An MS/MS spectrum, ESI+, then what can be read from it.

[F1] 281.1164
strong (>30%): 87.0439 [C4H7O2+] 229.1298 281.1165 [C10H21N2O5S+ precursor]
medium (5-30%): 112.0994 221.0953 [C8H17N2O3S+ loss of C2H4O2] 239.1060 [C8H19N2O4S+ loss of C2H2O]
ID: Best ion formula, uncertain: C10H21N2O5S+. Estimated probability 0.81. Collision energy 30.
